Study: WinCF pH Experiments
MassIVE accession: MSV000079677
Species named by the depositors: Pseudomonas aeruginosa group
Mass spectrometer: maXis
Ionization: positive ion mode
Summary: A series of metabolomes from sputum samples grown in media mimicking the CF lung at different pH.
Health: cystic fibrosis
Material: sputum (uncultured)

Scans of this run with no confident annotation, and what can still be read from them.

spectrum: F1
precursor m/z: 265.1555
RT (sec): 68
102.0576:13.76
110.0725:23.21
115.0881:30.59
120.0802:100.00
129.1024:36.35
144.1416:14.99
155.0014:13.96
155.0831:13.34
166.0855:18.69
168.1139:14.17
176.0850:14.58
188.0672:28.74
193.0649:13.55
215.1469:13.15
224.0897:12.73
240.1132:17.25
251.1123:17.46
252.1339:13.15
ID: By mass alone: 120.0802 C8H10N+.

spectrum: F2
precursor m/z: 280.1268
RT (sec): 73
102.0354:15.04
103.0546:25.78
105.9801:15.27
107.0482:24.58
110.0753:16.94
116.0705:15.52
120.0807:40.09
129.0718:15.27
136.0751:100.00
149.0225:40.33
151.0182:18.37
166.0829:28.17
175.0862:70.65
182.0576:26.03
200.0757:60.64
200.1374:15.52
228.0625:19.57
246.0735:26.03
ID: By mass alone: 120.0807 C8H10N+, 116.0705 C5H10NO2+.

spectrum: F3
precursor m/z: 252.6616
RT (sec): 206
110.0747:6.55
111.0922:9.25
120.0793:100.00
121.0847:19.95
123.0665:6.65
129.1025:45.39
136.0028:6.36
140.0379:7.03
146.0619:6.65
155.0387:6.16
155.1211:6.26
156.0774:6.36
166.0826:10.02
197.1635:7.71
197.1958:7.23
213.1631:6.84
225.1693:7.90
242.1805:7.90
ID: No annotation.

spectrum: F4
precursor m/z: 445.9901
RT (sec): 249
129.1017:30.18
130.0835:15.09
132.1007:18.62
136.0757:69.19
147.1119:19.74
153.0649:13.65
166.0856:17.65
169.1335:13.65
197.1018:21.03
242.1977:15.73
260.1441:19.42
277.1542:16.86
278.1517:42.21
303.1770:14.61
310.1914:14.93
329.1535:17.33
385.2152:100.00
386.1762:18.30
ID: By mass alone: 147.1119 C6H15N2O2+.

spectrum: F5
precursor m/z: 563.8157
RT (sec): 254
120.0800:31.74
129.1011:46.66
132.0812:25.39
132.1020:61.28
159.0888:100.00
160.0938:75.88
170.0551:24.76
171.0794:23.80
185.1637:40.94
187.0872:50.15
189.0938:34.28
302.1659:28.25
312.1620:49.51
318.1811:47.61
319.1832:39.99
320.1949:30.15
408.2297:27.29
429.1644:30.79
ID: By mass alone: 170.0551 C6H8N3O3+, 132.0812 C9H10N+, 120.0800 C8H10N+.

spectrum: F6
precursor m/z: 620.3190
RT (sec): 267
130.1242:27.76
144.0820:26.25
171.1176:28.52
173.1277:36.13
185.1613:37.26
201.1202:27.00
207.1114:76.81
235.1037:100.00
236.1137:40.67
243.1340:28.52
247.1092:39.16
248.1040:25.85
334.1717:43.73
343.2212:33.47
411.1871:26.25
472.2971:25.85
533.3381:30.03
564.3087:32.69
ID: By mass alone: 171.1176 C13H15+.

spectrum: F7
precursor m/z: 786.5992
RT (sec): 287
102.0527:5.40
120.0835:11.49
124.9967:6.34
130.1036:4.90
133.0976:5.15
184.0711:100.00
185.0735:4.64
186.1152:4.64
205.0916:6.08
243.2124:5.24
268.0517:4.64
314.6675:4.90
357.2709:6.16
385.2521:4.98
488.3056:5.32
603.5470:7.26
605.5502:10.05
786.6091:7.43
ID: Tentative composition C44H85NO8P+. This scan alone may not settle the call.

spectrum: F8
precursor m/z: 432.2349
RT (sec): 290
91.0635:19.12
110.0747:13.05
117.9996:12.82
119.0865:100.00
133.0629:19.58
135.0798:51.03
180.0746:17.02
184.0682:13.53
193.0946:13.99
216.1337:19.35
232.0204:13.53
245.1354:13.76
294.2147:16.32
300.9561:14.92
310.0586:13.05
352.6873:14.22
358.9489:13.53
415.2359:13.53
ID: Tentative composition C24H34NO6+. This scan alone may not settle the call. Much of the strong signal is not assigned to this ion.
